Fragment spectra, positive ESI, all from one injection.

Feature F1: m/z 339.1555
339.156:100[C16H23N2O6+ precursor] 321.145:34[C16H21N2O5+] 321.107:11 303.134:10[C16H19N2O4+] 293.111:4 322.132:4 275.100:4 275.137:4 293.150:3[C15H21N2O4+] 303.096:3 295.202:3 207.113:3[C11H15N2O2+] 111.044:2[C6H7O2+] 257.127:2 322.092:2 304.120:2 110.060:2[C6H8NO+] 232.097:2[C13H14NO3+]
Interpretation: Best ion formula, uncertain: C16H23N2O6+. Retention time: 131 s.

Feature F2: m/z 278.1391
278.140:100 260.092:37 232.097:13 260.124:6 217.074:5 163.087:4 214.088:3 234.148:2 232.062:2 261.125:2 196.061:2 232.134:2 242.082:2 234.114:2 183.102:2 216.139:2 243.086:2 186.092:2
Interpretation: Ion formula C15H20NO4+; adduct and structure open. Retention time: 132 s.

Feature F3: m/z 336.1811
336.181:100[C18H26NO5+ precursor] 176.092:21[C7H14NO4+] 101.060:6[C5H9O2+] 318.097:3 318.176:3 97.028:3[C5H5O2+] 318.132:3 319.128:3 166.123:2[C10H16NO+] 232.082:2 140.071:2[C7H10NO2+] 291.133:2 301.122:1 112.076:1[C6H10NO+] 290.144:1 283.117:1 190.108:1[C8H16NO4+] 83.049:1[C5H7O+]
Interpretation: Likely formula C18H25NO5 ([M+H]+, ion C18H26NO5+). A better scan would help confirm this. Retention time: 136 s.
Candidates for C18H25NO5 [M+H]+, with the chance of each: 0.23 Senecionine, CC=C1CC(C)C(C)(O)C(=O)OCC2=CCN3CCC(OC1=O)C23; 0.77 none of these

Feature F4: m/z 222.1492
222.149:100[C13H20NO2+ precursor] 91.054:52[C7H7+] 204.138:43[C13H18NO+] 162.128:18[C11H16N+] 164.107:16[C10H14NO+] 204.102:13 130.086:11[C6H12NO2+] 176.107:6[C11H14NO+] 87.044:4[C4H7O2+] 136.112:3[C9H14N+] 194.118:3[C11H16NO2+] 163.037:3 148.097:3 164.143:3[C11H18N+] 104.071:2[C4H10NO2+] 204.065:2 162.092:2 113.060:2
Interpretation: Ion formula C13H20NO2+; adduct and structure open. A better scan would help confirm this. Retention time: 146 s.

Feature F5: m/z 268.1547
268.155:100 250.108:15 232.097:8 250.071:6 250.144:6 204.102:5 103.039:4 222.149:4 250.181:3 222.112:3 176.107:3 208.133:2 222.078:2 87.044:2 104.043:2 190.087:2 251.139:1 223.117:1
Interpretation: Ion formula C14H22NO4+; adduct and structure open. Retention time: 157 s.

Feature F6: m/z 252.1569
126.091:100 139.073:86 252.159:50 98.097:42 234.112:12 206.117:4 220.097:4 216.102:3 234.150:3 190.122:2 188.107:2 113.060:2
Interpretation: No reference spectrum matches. No confident formula. By mass alone: 126.091 C7H12NO+, 98.097 C6H12N+. Retention time: 159 s.

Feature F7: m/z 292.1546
292.155:100[C16H22NO4+ precursor] 260.118:6 274.144:4[C16H20NO3+] 274.108:4 256.154:2 246.150:2[C15H20NO2+] 275.140:2 246.113:2[C14H16NO3+] 257.103:2 239.092:2 204.102:2[C12H14NO2+] 230.119:1 248.166:1 230.155:1[C15H20NO+] 228.102:1[C14H14NO2+] 211.097:1[C11H15O4+] 162.092:1[C10H12NO+] 193.086:1[C11H13O3+]
Interpretation: Best ion formula, uncertain: C16H22NO4+. Retention time: 164 s.
Candidates for C16H21NO4 [M+H]+, with the chance of each: 0.13 4-cyano-4-(3,4-dimethoxyphenyl)-5-methylhexanoic acid, COc1ccc(C(C#N)(CCC(=O)O)C(C)C)cc1OC; 0.87 none of these

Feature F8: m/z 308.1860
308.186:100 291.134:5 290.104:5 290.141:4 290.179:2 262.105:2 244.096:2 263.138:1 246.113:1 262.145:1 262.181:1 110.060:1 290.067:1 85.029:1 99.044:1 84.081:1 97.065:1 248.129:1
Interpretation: Best ion formula, uncertain: C17H26NO4+. A better scan would help confirm this. Retention time: 164 s.

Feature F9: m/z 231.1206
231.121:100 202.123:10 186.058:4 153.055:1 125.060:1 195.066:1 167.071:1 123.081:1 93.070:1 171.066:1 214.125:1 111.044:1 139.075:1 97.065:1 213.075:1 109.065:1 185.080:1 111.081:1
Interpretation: Ion formula C9H20NaO5+; adduct and structure open. This ion alone may not settle the call. Retention time: 170 s.

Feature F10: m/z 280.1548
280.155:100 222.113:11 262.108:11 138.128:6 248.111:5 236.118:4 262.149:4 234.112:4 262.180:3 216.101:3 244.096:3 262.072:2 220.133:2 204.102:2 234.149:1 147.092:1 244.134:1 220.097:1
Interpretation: Ion formula C15H22NO4+; adduct and structure open. Retention time: 172 s.

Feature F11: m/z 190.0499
162.055:100[C9H8NO2+] 190.050:76[C10H8NO3+ precursor] 137.060:11 173.081:10 155.070:4 109.065:2 127.075:2
Interpretation: Tentatively Kynurenic acid, O=C(O)c1cc(=O)c2ccccc2[nH]1 (C10H7NO3, [M+H]+). Retention time: 179 s.
Candidates for C10H7NO3 [M+H]+, with the chance of each: 0.63 Kynurenic acid, O=C(O)c1cc(=O)c2ccccc2[nH]1; 0.06 8-hydroxy-2-quinolinecarboxylic acid, O=C(O)c1ccc2cccc(O)c2n1; 0.31 none of these

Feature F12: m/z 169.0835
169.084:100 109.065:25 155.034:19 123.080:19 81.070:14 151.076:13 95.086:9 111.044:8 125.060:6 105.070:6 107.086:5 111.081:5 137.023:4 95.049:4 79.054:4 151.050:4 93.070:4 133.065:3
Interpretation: Best ion formula, uncertain: C7H14NaO3+. Retention time: 179 s.

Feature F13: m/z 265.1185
265.119:100[C13H17N2O4+ precursor] 247.144:53 247.108:45[C13H15N2O3+] 237.124:20[C12H17N2O3+] 229.134:13 219.115:13 203.119:11[C12H15N2O+] 174.079:7[C10H10N2O+•] 131.034:7[C5H7O4+] 175.087:5[C10H11N2O+] 248.092:5[C13H14NO4+] 233.128:4 191.119:4[C11H15N2O+] 229.101:4 220.097:4[C12H14NO3+] 248.127:4 219.149:3 173.095:3[C12H13O+]
Interpretation: Ion formula C13H17N2O4+; adduct and structure open. Retention time: 181 s.

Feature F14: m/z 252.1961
252.196:100[C15H26NO2+ precursor] 178.159:16[C12H20N+] 234.185:12[C15H24NO+] 234.112:7 176.143:6[C12H18N+] 234.076:5 216.121:4 234.151:3 103.039:2 206.117:2 133.086:2 235.118:2 89.060:1 87.044:1[C4H7O2+] 206.081:1 234.131:1 216.102:1 207.125:1
Interpretation: Best ion formula, uncertain: C15H26NO2+. Retention time: 186 s.

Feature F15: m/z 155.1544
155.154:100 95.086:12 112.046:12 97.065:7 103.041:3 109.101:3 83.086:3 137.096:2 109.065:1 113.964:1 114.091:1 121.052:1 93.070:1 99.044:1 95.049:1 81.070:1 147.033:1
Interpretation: Best ion formula, uncertain: C9H19N2+. Retention time: 191 s.

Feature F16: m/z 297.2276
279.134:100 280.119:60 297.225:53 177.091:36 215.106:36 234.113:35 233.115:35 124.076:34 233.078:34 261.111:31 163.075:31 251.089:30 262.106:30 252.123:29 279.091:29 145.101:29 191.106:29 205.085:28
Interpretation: Ion formula C14H33O6+; adduct and structure open. A better scan would help confirm this. Retention time: 193 s.

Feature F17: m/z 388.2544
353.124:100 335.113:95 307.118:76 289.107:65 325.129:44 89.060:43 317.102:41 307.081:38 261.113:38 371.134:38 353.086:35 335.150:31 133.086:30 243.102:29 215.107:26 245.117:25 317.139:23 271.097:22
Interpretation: Ion formula C16H38NO9+; adduct and structure open. Some main peaks are unassigned, so the spectrum may be mixed. Retention time: 196 s.

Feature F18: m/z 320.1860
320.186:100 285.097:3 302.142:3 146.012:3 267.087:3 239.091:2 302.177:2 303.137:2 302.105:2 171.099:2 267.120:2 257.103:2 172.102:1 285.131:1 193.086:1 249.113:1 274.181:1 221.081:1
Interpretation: Ion formula C18H26NO4+; adduct and structure open. A better scan would help confirm this. Retention time: 197 s.

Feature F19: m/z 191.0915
87.044:100[C4H7O2+] 115.075:15[C6H11O2+] 105.055:14[C4H9O3+] 173.023:11 97.065:11[C6H9O+] 173.108:4
Interpretation: Likely formula C8H14O5 ([M+H]+, ion C8H15O5+). Retention time: 199 s.
Candidates for C8H14O5 [M+H]+, with the chance of each: 0.14 CC(O)CC(=O)OC(C)CC(=O)O; 0.86 none of these

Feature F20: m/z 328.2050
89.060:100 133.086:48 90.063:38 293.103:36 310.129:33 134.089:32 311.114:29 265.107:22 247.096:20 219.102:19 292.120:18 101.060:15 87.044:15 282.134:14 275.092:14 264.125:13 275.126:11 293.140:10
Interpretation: Ion formula C14H31O8+; adduct and structure open. What was isolated is the M+1 isotope of that ion. Retention time: 200 s.

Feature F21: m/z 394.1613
155.082:100[C7H11N2O2+] 197.092:84[C9H13N2O3+] 167.082:78[C8H11N2O2+] 96.044:70[C5H6NO+] 137.071:63[C7H9N2O+] 125.071:53[C6H9N2O+] 138.055:48[C7H8NO2+] 256.129:38[C11H18N3O4+] 196.108:36[C9H14N3O2+] 113.071:28[C5H9N2O+] 376.142:22 238.118:19[C11H16N3O3+] 95.061:13[C5H7N2+] 377.128:11 358.127:10 178.098:10[C9H12N3O+] 109.076:9[C6H9N2+] 114.055:9[C5H8NO2+]
Interpretation: Best ion formula, uncertain: C18H24N3O7+. Retention time: 205 s.

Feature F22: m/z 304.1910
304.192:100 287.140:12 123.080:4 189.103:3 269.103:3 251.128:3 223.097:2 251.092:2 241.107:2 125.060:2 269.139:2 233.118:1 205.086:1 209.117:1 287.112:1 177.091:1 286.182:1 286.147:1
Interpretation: Best ion formula, uncertain: C18H26NO3+. Retention time: 214 s.

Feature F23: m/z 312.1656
103.039:100[C4H7O3+] 133.086:19[C6H13O3+] 89.060:16[C4H9O2+] 87.044:15[C4H7O2+] 294.135:14 267.181:13 147.065:10[C6H11O4+] 219.123:10[C10H19O5+] 191.092:8[C8H15O5+] 294.099:7 276.125:7 140.107:6[C8H14NO+] 266.138:5 138.091:5[C8H12NO+] 295.125:4 209.139:4[C9H21O5+] 163.097:4[C7H15O4+] 248.091:3
Interpretation: Best ion formula, uncertain: C12H26NO8+. Retention time: 215 s.

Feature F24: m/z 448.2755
87.044:100[C4H7O2+] 89.060:20[C4H9O2+] 113.060:16[C6H9O2+] 131.070:15[C6H11O3+] 133.086:10[C6H13O3+] 219.123:6[C10H19O5+] 175.096:5[C8H15O4+] 95.049:5[C6H7O+] 395.225:4 177.112:3 157.086:3 395.135:3 117.091:3 201.112:3 97.065:3 139.076:2
Interpretation: Best ion formula, uncertain: C18H42NO11+. Retention time: 219 s.

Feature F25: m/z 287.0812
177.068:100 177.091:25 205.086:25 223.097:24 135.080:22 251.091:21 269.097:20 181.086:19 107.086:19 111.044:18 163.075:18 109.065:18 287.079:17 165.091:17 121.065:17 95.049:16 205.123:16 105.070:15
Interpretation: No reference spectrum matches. No confident formula. By mass alone: 165.091 C10H13O2+, 135.080 C9H11O+, 121.065 C8H9O+, 111.044 C6H7O2+, 109.065 C7H9O+, 107.086 C8H11+, 105.070 C8H9+, 95.049 C6H7O+. Retention time: 220 s.

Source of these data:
Source given for the study: environmental samples
Mass spectrometer: Q Exactive
Preparation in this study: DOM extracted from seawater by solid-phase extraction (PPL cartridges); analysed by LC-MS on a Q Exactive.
Extract: solid-phase extraction (PPL)
Method: Q Exactive LC-MS
Setting: coral reef
Material: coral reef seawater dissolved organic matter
Study: DOM - Curacao Coral Reef
